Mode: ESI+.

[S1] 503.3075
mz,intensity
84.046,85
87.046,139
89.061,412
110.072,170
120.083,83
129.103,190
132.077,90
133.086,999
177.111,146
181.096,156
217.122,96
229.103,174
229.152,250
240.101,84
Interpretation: Low-mass fragments fit 89.061 C4H9O2+, 87.046 C4H7O2+, 84.046 C4H6NO+. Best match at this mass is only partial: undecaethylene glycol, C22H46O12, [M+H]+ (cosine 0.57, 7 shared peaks). Observed at 3.2 min.

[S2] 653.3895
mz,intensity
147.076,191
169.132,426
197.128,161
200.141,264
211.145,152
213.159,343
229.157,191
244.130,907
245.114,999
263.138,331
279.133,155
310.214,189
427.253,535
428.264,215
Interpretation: Likely formula C31H52N6O9 ([M+H]+, ion C31H53N6O9+). (p = 0.75). Observed at 3.2 min.
Peak formulas, by exact mass: 147.076 C5H11N2O3+; 197.128 C10H17N2O2+; 211.145 C11H19N2O2+; 213.159 C11H21N2O2+; 244.130 C10H18N3O4+
Structure candidates for C31H52N6O9 [M+H]+, most likely first: CC(C)CC(NC(=O)C(N)C(C)C)C(=O)N1CCCC1C(=O)NC(C(=O)N1CCCC1C(=O)NC(CCC(=O)O)C(=O)O)C(C)C: 0.33; other: 0.67

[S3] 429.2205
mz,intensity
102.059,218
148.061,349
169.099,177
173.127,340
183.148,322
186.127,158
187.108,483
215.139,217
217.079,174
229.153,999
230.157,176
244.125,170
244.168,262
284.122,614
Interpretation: Unassigned. Observed at 3.2 min.

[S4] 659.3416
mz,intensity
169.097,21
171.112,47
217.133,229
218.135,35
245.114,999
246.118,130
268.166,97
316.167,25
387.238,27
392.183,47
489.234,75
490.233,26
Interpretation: Likely CC(NC(=O)C(N)C(C)C)C(=O)N1CCCC1C(=O)NC(Cc1ccccc1)C(=O)N1CCCC1C(=O)NC(CCC(=O)O)C(=O)O or a close isomer (C32H46N6O9, [M+H]+). Likely class: Carboxylic acids and derivatives. (p = 0.80). Observed at 3.2 min.
Peak formulas, by exact mass: 171.112 C8H15N2O2+; 217.133 C13H17N2O+; 268.166 C13H22N3O3+
Structure candidates for C32H46N6O9 [M+H]+, most likely first: CC(NC(=O)C(N)C(C)C)C(=O)N1CCCC1C(=O)NC(Cc1ccccc1)C(=O)N1CCCC1C(=O)NC(CCC(=O)O)C(=O)O: 0.80; other: 0.20

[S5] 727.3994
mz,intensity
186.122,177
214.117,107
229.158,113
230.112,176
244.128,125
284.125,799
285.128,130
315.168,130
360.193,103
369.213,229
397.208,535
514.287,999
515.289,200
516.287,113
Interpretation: Tentative composition C32H55N8O11+. (p = 0.88). Observed at 3.2 min.
Peak formulas, by exact mass: 229.158 C16H21O+

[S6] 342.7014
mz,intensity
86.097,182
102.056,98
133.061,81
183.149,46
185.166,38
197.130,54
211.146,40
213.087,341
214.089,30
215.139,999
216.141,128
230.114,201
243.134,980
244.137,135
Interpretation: Low-mass fragments fit 102.056 C4H8NO2+, 86.097 C5H12N+. Observed at 3.2 min.

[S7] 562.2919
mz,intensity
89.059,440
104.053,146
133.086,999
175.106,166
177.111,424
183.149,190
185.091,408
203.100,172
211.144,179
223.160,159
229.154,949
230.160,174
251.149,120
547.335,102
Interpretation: Likely formula C24H43N5O8S ([M+H]+, ion C24H44N5O8S+). (p = 0.78). Observed at 3.2 min.
Peak formulas, by exact mass: 89.059 C4H9O2+; 104.053 C4H10NS+; 133.086 C6H13O3+; 183.149 C10H19N2O+; 185.091 C8H13N2O3+; 211.144 C11H19N2O2+; 223.160 C8H23N4OS+; 229.154 C11H21N2O3+

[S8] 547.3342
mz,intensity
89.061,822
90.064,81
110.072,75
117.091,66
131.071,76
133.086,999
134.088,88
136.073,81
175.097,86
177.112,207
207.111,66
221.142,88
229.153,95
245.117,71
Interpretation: Likely dodecaethylene glycol, OCCOCCOCCOCCOCCOCCOCCOCCOCCOCCOCCOCCO (C24H50O13, [M+H]+). (p = 0.83). Observed at 3.2 min.
Peak formulas, by exact mass: 89.061 C4H9O2+ (*CCOCCO); 117.091 C6H13O2+; 131.071 C6H11O3+; 133.086 C6H13O3+ (*CCOCCOCCO); 175.097 C8H15O4+; 177.112 C8H17O4+ (*CCOCCOCCOCCO); 245.117 C15H17O3+
Structure candidates for C24H50O13 [M+H]+, most likely first: dodecaethylene glycol, OCCOCCOCCOCCOCCOCCOCCOCCOCCOCCOCCOCCO: 0.83; OCCOCCOCCOCCOCCOCCCCOCCOCCOCCOCCOCCOO: 0.04; other: 0.13

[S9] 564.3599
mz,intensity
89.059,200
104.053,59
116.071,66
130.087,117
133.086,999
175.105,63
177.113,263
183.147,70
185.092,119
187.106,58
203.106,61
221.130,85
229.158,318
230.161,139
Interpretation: Likely dodecaethylene glycol, OCCOCCOCCOCCOCCOCCOCCOCCOCCOCCOCCOCCO (C24H50O13, [M+NH4]+). (p = 0.82). Observed at 3.2 min.
Peak formulas, by exact mass: 89.059 C4H9O2+ (*CCOCCO); 133.086 C6H13O3+ (*CCOCCOCCO); 177.113 C8H17O4+ (*CCOCCOCCOCCO); 203.106 C13H15O2+; 229.158 C16H21O+
Structure candidates for C24H50O13 [M+NH4]+, most likely first: dodecaethylene glycol, OCCOCCOCCOCCOCCOCCOCCOCCOCCOCCOCCOCCO: 0.82; other: 0.18

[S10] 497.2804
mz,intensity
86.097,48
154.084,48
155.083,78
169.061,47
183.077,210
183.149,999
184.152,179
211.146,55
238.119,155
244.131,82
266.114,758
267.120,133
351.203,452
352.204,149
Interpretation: Likely formula C23H37N5O7 ([M+H]+, ion C23H38N5O7+). Likely class: Polypeptides. What was isolated is the M+1 isotope of that ion. (p = 0.88). Observed at 3.3 min.

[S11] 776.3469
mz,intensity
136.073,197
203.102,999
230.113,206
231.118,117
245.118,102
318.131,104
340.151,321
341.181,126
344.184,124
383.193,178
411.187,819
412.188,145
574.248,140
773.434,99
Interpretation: Likely formula C35H49N7O13 ([M+H]+, ion C35H50N7O13+). Likely class: Polypeptides. (p = 0.89). Observed at 3.3 min.
Peak formulas, by exact mass: 136.073 C3H10N3O3+; 231.118 C18H15+

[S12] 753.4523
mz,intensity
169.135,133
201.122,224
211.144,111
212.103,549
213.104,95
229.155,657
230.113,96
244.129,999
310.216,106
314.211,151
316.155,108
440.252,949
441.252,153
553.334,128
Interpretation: Likely formula C35H60N8O10 ([M+H]+, ion C35H61N8O10+). (p = 0.80). Observed at 3.3 min.
Peak formulas, by exact mass: 169.135 C9H17N2O+; 212.103 C9H14N3O3+

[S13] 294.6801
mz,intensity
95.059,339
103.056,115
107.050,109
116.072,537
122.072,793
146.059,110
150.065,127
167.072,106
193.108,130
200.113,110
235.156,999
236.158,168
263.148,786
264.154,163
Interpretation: Unassigned. Observed at 3.3 min.

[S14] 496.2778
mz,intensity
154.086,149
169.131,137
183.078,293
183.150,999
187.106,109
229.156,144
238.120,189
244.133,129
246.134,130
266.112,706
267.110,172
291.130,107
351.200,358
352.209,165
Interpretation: Likely formula C23H37N5O7 ([M+H]+, ion C23H38N5O7+). Likely class: Polypeptides. A better scan would help confirm this. (p = 0.92). Observed at 3.3 min.
Peak formulas, by exact mass: 154.086 C8H12NO2+; 183.078 C8H11N2O3+; 183.150 C10H19N2O+; 229.156 C11H21N2O3+; 244.133 C15H18NO2+; 291.130 C10H19N4O6+
Structure candidates for C23H37N5O7 [M+H]+, most likely first: CCC(C)C(NC(=O)C1CCCN1C(=O)CNC(=O)C1CCC(=O)N1)C(=O)NC(C(=O)O)C(C)C (in silico): 0.13; CC(C)CC(NC(=O)C1CCCN1C(=O)CNC(=O)C1CCC(=O)N1)C(=O)NC(C(=O)O)C(C)C (in silico): 0.03; other: 0.84

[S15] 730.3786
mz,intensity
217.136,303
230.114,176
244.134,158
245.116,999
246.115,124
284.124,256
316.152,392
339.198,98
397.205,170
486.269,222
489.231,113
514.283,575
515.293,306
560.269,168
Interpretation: Ranked ion formulas (unconfirmed): C32H61NO15P+ (score 0.12, explains 100%). Observed at 3.3 min.

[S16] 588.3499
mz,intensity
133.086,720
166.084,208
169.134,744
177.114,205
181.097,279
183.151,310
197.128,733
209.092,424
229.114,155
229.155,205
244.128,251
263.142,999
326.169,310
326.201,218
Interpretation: No annotation. Observed at 3.3 min.

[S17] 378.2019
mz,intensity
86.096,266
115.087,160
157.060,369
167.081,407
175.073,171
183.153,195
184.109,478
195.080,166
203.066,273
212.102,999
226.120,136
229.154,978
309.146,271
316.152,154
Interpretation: Probably not a sample metabolite as such: magnesium adduct ion, MgC18H30N2O5+. (p = 0.60). Observed at 3.3 min.

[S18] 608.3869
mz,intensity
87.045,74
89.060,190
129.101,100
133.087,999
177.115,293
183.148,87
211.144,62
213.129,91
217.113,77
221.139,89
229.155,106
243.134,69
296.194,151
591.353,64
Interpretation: Tentative composition C26H58NO14+. Likely class: Organooxygen compounds. (p = 0.83). Observed at 3.3 min.
Peak formulas, by exact mass: 87.045 C4H7O2+; 89.060 C4H9O2+; 133.087 C6H13O3+; 213.129 C15H17O+; 221.139 C10H21O5+

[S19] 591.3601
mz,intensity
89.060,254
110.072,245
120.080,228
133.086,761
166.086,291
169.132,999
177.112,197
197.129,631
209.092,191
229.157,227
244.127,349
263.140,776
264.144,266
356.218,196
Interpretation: Low-mass fragments fit 89.060 C4H9O2+. Observed at 3.3 min.

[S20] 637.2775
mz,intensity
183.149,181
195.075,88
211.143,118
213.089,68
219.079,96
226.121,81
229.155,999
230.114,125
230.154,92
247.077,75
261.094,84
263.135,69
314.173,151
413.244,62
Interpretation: Tentative composition C26H45N4O12S+. (p = 0.54). Observed at 3.3 min.
Peak formulas, by exact mass: 183.149 C10H19N2O+; 195.075 C9H11N2O3+; 229.155 C11H21N2O3+; 230.114 C9H16N3O4+; 230.154 C15H20NO+

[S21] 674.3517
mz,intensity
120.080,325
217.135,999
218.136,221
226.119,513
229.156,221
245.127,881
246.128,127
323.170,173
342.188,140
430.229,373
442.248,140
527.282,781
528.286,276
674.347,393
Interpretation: Likely CC(C)C(NC(=O)C(CO)NC(=O)C(CCC(N)=O)NC(=O)C1CCCN1C(=O)C1CCCN1C(=O)C(N)Cc1ccccc1)C(=O)O or a close isomer (C32H47N7O9, [M+H]+). Likely class: Polypeptides. (p = 0.73). Observed at 3.3 min.
Peak formulas, by exact mass: 120.080 C8H10N+; 217.135 C13H17N2O+; 226.119 C10H16N3O3+; 229.156 C11H21N2O3+; 674.347 C32H48N7O9+ (precursor)
Structure candidates for C32H47N7O9 [M+H]+, most likely first: CC(C)C(NC(=O)C(CO)NC(=O)C(CCC(N)=O)NC(=O)C1CCCN1C(=O)C1CCCN1C(=O)C(N)Cc1ccccc1)C(=O)O: 0.73; other: 0.27

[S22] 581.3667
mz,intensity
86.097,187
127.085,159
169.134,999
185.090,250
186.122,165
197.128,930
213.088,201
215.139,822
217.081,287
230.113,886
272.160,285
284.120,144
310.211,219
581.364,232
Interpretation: [M+H]+ of C28H48N6O7; a weak lead is CC(C)CC(NC(=O)C(NC(=O)C1CCCN1)C(C)C)C(=O)NCC(=O)N1CCCC1C(=O)NC(C(=O)O)C(C)C or something close to it. (p = 0.51). Observed at 3.3 min.
Peak formulas, by exact mass: 86.097 C5H12N+; 169.134 C9H17N2O+; 197.128 C10H17N2O2+; 215.139 C10H19N2O3+; 230.113 C9H16N3O4+; 581.364 C28H49N6O7+ (precursor)
Structure candidates for C28H48N6O7 [M+H]+, most likely first: CC(C)CC(NC(=O)C(NC(=O)C1CCCN1)C(C)C)C(=O)NCC(=O)N1CCCC1C(=O)NC(C(=O)O)C(C)C: 0.41; other: 0.59

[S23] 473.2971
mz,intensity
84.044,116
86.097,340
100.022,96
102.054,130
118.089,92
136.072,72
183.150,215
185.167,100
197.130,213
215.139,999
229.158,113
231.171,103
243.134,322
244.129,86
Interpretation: Tentative composition C22H41N4O7+. (p = 0.58). Observed at 3.4 min.
Peak formulas, by exact mass: 84.044 C4H6NO+; 86.097 C5H12N+; 102.054 C4H8NO2+; 136.072 C3H10N3O3+; 183.150 C10H19N2O+; 185.167 C10H21N2O+; 197.130 C10H17N2O2+; 215.139 C10H19N2O3+; 231.171 C11H23N2O3+; 243.134 C11H19N2O4+; 244.129 C10H18N3O4+

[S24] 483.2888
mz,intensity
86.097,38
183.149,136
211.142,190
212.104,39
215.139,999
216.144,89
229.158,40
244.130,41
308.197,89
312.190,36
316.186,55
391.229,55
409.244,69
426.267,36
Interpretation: Ranked ion formulas (unconfirmed): C25H43N2O5S+ (score 0.11, explains 100%). Observed at 3.4 min.

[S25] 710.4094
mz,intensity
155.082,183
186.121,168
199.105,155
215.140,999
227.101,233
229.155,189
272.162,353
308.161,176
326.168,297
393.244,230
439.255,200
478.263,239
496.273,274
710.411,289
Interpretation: [M+H]+ of C33H55N7O10; a weak lead is CC(C)CC(NC(=O)C(NC(=O)C1CCCN1C(=O)C(N)CCC(=O)O)C(C)C)C(=O)NCC(=O)N1CCCC1C(=O)NC(C(=O)O)C(C)C or something close to it. (p = 0.51). Observed at 3.4 min.
Peak formulas, by exact mass: 155.082 C7H11N2O2+; 199.105 C4H15N4O5+; 215.140 C10H19N2O3+; 229.155 C11H21N2O3+; 710.411 C33H56N7O10+ (precursor)
Structure candidates for C33H55N7O10 [M+H]+, most likely first: CC(C)CC(NC(=O)C(NC(=O)C1CCCN1C(=O)C(N)CCC(=O)O)C(C)C)C(=O)NCC(=O)N1CCCC1C(=O)NC(C(=O)O)C(C)C: 0.35; other: 0.65

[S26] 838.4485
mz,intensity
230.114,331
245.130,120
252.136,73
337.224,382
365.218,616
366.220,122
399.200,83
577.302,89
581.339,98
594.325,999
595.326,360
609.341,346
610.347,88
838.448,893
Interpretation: [M+H]+ of C41H59N9O10; a weak lead is CCC(C)C(NC(=O)C1CCCN1C(=O)CNC(=O)C1CCCN1C(=O)C(Cc1ccccc1)NC(=O)C1CCCN1)C(=O)N1CCCC1C(=O)NC(CC(N)=O)C(=O)O or something close to it. Likely class: Peptidomimetics. (p = 0.52). Observed at 3.4 min.
Structure candidates for C41H59N9O10 [M+H]+, most likely first: CCC(C)C(NC(=O)C1CCCN1C(=O)CNC(=O)C1CCCN1C(=O)C(Cc1ccccc1)NC(=O)C1CCCN1)C(=O)N1CCCC1C(=O)NC(CC(N)=O)C(=O)O: 0.52; CC(C)CC(NC(=O)C1CCCN1C(=O)CNC(=O)C1CCCN1C(=O)C(Cc1ccccc1)NC(=O)C1CCCN1)C(=O)N1CCCC1C(=O)NC(CC(N)=O)C(=O)O (in silico): 0.05; other: 0.43

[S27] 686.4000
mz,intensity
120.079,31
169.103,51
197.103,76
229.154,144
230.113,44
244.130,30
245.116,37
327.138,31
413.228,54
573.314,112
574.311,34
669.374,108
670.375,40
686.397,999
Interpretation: [M+H]+ of C33H51N9O7; a weak lead is CCC(C)C(NC(=O)C1CCCN1C(=O)C(Cc1ccccc1)NC(=O)C1CCCN1C(=O)CNC(=O)C(N)CCCNC(=N)N)C(=O)O or something close to it. Likely class: Polypeptides. A better scan would help confirm this. (p = 0.65). Observed at 3.4 min.
Peak formulas, by exact mass: 669.374 C33H49N8O7+ (loss of NH3); 686.397 C33H52N9O7+ (precursor)
Structure candidates for C33H51N9O7 [M+H]+, most likely first: CCC(C)C(NC(=O)C1CCCN1C(=O)C(Cc1ccccc1)NC(=O)C1CCCN1C(=O)CNC(=O)C(N)CCCNC(=N)N)C(=O)O: 0.65; other: 0.35

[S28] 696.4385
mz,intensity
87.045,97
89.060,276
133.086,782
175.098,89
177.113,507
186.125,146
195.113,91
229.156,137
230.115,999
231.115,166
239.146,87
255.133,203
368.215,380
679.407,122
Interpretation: Tentative composition C30H66NO16+. (p = 0.75). Observed at 3.4 min.
Peak formulas, by exact mass: 87.045 C4H7O2+; 89.060 C4H9O2+; 133.086 C6H13O3+; 175.098 C8H15O4+; 177.113 C8H17O4+; 679.407 C30H63O16+ (loss of NH3)

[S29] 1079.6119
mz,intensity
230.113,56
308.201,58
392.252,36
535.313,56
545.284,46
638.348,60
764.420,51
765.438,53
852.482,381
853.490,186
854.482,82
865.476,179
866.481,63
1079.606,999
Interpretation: Tentative composition C49H83N12O15+. (p = 0.59). Observed at 3.5 min.

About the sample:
MS platform: maXis
Setting: bioreactor
Treatment: Glycocholic acid
Time: 0 h
Project: Bile Acid Bioreactor Samples
Tags: Bile Acids
